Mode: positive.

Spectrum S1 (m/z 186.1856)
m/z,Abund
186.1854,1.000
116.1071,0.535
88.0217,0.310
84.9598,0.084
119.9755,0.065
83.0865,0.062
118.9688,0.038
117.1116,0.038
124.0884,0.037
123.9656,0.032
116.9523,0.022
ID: Ion C11H24NO+, likely [M+H]+ of C11H23NO; structure open. Estimated probability 0.72. Eluted at 291 s.
Peak formulas, by exact mass: 83.0865 C6H11+ (C5H13NO lost); 116.1071 C6H14NO+ (C5H10 lost); 186.1854 C11H24NO+ precursor
Chance of each structure for C11H23NO [M+H]+: N-[(2S)-2-methylbutyl]hexanamide, CCCCCC(=O)NCC(C)CC, p=6%; CCC(C)CNC(=O)C(C)C(C)C (in silico), p=6%; 3-methyl-N-(2-methylbutyl)pentanamide, CCC(C)CNC(=O)CC(C)CC, p=4%; 4-methyl-N-(2-methylbutyl)pentanamide, CCC(C)CNC(=O)CCC(C)C, p=4%; N-pentylhexanamide, CCCCCNC(=O)CCCCC, p=3%; none of these, p=77%

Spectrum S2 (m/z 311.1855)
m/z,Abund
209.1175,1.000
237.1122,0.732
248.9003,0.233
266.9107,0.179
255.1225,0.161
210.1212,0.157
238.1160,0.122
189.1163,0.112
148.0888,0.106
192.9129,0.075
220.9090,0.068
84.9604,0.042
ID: Tentative composition C17H27O5+. Estimated probability 0.58. Eluted at 272 s.
Peak formulas, by exact mass: 148.0888 C10H12O+•; 209.1175 C12H17O3+ (C5H10O2 lost); 237.1122 C13H17O4+ (C4H10O lost); 255.1225 C13H19O5+ (C4H8 lost)

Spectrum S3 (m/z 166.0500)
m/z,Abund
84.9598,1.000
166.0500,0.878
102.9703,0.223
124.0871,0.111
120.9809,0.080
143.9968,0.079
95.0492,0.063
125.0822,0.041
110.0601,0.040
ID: Probably not a sample metabolite as such: calcium adduct ion, CaC2H12N3O3+. Estimated probability 0.59. Eluted at 302 s.

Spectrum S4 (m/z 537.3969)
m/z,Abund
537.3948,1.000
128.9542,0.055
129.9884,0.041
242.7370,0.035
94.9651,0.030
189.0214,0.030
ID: Tentative composition C35H53O4+. A better scan would help confirm this. Eluted at 293 s.

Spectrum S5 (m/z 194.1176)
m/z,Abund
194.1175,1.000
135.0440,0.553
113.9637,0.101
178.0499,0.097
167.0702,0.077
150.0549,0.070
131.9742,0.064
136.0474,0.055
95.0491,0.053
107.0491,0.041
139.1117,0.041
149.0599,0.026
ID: Ion C11H16NO2+, likely [M+H]+ of C11H15NO2; structure open. Estimated probability 0.72. Eluted at 308 s.
Peak formulas, by exact mass: 95.0491 C6H7O+ (C5H9NO lost); 107.0491 C7H7O+ (C4H9NO lost); 135.0440 C8H7O2+ (C3H9N lost); 139.1117 C9H15O+ (C2HNO lost); 149.0599 C9H9O2+ (C2H7N lost); 150.0549 C8H8NO2+ (C3H8 lost); 194.1175 C11H16NO2+ precursor

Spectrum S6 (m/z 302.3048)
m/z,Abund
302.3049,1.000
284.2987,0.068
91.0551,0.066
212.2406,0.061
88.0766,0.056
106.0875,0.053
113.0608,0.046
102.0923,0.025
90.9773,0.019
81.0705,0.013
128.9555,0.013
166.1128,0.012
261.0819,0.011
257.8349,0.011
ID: Composition C18H40NO2+; not identified further. A better scan would help confirm this. Eluted at 299 s.

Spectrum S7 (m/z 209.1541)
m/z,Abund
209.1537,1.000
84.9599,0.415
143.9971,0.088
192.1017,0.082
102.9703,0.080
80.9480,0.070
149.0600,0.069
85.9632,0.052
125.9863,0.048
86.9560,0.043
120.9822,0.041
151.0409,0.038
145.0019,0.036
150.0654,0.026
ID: Tentative composition C13H21O2+. Another ion of the same compound would help confirm this. Eluted at 265 s.

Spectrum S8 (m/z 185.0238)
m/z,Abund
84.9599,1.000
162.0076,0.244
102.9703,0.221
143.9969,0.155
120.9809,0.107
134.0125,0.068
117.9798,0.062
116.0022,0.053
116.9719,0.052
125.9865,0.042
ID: Probably not a sample metabolite as such: calcium adduct ion, CaC5H9N2O3+. Estimated probability 0.93. Eluted at 267 s.

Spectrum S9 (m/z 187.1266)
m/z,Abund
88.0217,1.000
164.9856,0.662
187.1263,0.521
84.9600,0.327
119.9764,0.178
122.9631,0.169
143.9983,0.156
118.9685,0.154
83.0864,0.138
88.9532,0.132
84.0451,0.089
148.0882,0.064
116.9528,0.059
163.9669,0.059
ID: Tentative composition C9H19N2S+. Eluted at 283 s.

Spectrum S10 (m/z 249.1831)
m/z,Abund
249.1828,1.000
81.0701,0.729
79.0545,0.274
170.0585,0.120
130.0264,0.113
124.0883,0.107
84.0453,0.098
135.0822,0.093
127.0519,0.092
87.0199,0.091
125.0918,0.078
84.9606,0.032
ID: Ion C14H26NaO2+, likely [M+Na]+ of C14H26O2; structure open. Another ion of the same compound would help confirm this. Estimated probability 0.88. Eluted at 290 s.
Peak formulas, by exact mass: 79.0545 C6H7+ (C8H19NaO2 lost); 81.0701 C6H9+ (C8H17NaO2 lost); 249.1828 C14H26NaO2+ precursor

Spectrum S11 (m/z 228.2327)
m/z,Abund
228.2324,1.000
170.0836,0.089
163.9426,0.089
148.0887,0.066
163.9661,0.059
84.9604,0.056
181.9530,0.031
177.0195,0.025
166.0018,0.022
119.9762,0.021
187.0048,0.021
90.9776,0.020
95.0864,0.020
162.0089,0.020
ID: Tentative composition C14H30NO+. A better scan would help confirm this. Eluted at 272 s.

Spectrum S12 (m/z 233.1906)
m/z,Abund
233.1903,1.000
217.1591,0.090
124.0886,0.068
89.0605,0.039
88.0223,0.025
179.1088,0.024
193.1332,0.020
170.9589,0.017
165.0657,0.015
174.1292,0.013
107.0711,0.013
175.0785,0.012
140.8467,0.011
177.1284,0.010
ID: Tentative composition C16H25O+. Eluted at 300 s.

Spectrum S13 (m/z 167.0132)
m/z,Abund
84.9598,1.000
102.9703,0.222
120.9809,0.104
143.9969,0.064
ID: Likely inorganic or metal-containing ion. Estimated probability 0.80. Eluted at 263 s.

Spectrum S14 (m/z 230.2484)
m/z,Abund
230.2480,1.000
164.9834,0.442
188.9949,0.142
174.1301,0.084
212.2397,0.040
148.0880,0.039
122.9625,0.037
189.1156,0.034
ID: Composition C14H32NO+; not identified further. A better scan would help confirm this. Eluted at 262 s.

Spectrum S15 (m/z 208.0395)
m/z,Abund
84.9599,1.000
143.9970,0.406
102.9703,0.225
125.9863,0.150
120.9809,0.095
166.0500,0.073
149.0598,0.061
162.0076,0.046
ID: Probably not a sample metabolite as such: calcium adduct ion, CaC7H10N3O2+. Estimated probability 0.80. Eluted at 269 s.

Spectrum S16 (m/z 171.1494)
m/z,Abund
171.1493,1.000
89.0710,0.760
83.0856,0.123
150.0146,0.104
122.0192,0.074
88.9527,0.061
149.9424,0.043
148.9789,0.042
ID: Ion C9H19N2O+, likely [M+H]+ of C9H18N2O; structure open. A better scan would help confirm this. Estimated probability 0.87. Eluted at 302 s.
Peak formulas, by exact mass: 83.0856 C6H11+ (C3H8N2O lost); 89.0710 C3H9N2O+ (C6H10 lost); 171.1493 C9H19N2O+ precursor
Chance of each structure for C9H18N2O [M+H]+: 1-Cyclohexyl-3-ethylurea, CCNC(=O)NC1CCCCC1, p=11%; none of these, p=89%

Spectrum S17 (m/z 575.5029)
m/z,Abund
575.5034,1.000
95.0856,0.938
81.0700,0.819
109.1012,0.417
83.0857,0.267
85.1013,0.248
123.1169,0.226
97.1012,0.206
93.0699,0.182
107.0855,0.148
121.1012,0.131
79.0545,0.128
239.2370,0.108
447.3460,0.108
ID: Tentative composition C37H67O4+. A better scan would help confirm this. Estimated probability 0.76. Eluted at 306 s.
Peak formulas, by exact mass: 79.0545 C6H7+; 81.0700 C6H9+; 83.0857 C6H11+; 85.1013 C6H13+; 93.0699 C7H9+; 95.0856 C7H11+; 97.1012 C7H13+; 107.0855 C8H11+; 109.1012 C8H13+; 121.1012 C9H13+; 123.1169 C9H15+; 239.2370 C16H31O+; 447.3460 C28H47O4+ (C9H20 lost); 575.5034 C37H67O4+ precursor

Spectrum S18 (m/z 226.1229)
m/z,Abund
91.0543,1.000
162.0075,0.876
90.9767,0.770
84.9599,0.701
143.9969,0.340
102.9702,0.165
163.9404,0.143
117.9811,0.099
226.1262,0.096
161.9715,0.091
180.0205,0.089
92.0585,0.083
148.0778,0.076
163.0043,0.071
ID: Tentative composition C15H16NO+. Much of the strong signal is not assigned to this ion. Eluted at 265 s.

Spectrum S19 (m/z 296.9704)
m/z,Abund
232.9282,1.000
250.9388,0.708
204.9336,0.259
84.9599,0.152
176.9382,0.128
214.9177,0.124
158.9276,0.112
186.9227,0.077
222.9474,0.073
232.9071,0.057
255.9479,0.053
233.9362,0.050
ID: Likely inorganic or metal-containing ion. Estimated probability 0.80. Eluted at 270 s.

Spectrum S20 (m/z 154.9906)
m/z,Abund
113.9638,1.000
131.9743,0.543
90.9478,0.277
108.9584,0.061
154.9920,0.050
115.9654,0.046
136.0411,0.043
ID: Likely inorganic or metal-containing ion. Estimated probability 0.80. Eluted at 282 s.

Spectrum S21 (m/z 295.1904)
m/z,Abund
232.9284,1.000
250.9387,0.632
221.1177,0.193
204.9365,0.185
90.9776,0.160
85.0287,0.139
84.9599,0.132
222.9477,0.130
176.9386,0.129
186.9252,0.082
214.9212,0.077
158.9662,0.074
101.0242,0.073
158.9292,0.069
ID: Tentative composition C17H27O4+. This spectrum alone may not be enough to confirm it. Much of the strong signal is not assigned to this ion. Eluted at 288 s.

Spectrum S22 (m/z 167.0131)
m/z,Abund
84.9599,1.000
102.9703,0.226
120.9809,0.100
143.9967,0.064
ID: Likely inorganic or metal-containing ion. Estimated probability 0.80. Eluted at 297 s.

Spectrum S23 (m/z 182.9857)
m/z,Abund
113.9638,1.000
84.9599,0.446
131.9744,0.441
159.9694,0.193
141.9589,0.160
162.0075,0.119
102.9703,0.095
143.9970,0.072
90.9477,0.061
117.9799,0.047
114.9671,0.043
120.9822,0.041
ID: Likely inorganic or metal-containing ion. Estimated probability 0.80. Eluted at 269 s.

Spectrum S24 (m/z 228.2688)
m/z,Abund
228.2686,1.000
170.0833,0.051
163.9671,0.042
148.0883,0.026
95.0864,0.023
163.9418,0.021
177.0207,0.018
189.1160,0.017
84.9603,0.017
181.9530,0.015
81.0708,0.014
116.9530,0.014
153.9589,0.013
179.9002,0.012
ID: Tentative composition C15H34N+. A better scan would help confirm this. Eluted at 286 s.

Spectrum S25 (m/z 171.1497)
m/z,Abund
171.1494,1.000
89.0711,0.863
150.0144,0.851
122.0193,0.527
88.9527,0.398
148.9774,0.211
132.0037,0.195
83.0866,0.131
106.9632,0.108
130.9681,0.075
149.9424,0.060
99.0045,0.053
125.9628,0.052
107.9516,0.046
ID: Tentative composition C9H19N2O+. This spectrum alone may not be enough to confirm it. Much of the strong signal is not assigned to this ion. Eluted at 274 s.

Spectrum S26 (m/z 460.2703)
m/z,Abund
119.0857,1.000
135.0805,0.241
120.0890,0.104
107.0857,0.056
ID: Tentative composition C26H38NO6+. A better scan would help confirm this. Estimated probability 0.77. Eluted at 289 s.
Peak formulas, by exact mass: 107.0857 C8H11+; 119.0857 C9H11+; 135.0805 C9H11O+

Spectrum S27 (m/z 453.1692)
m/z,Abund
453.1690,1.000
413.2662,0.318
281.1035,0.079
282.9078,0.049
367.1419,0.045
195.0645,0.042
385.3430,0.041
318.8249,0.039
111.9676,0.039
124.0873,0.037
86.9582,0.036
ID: Tentative composition C24H30KO6+. A better scan would help confirm this. Eluted at 289 s.

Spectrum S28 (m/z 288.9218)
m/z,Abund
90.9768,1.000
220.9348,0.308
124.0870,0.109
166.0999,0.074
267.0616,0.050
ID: Likely inorganic or metal-containing ion. Estimated probability 0.80. Eluted at 285 s.

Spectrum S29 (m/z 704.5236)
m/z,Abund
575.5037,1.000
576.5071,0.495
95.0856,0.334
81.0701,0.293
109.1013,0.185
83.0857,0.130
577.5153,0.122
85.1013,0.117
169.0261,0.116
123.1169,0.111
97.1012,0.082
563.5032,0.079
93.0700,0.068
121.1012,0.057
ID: Ion C38H75NO8P+, likely [M+NH4]+ of C38H71O8P; structure open. Likely class: Glycerophospholipids. Estimated probability 0.97. Eluted at 309 s.
Peak formulas, by exact mass: 81.0701 C6H9+; 83.0857 C6H11+; 85.1013 C6H13+; 93.0700 C7H9+; 95.0856 C7H11+; 97.1012 C7H13+; 109.1013 C8H13+; 121.1012 C9H13+; 123.1169 C9H15+; 169.0261 C4H10O5P+; 563.5032 C36H67O4+ (C2H8NO4P lost); 575.5037 C37H67O4+ (CH8NO4P lost)
Chance of each structure for C38H71O8P [M+NH4]+: CCCCCC=CCC=CCCCCCCCC(=O)OC(COC(=O)CCCCCCCCCCCCCCC)COP(=O)(O)OC, p=30%; CCCCCC=CCC=CCCCCCCCC(=O)OCC(COP(=O)(O)OC)OC(=O)CCCCCCCCCCCCCCC (in silico), p=4%; none of these, p=66%

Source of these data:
Source: Zea mays with Bacillus subtilis
Instrument: Q-Exactive
Preparation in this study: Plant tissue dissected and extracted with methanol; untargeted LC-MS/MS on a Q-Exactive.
Extract: methanol
Treatment: Bacillus subtilis inoculation
Material: corn plant tissue
Study: Corn-Bacillus Interaction V
Keywords: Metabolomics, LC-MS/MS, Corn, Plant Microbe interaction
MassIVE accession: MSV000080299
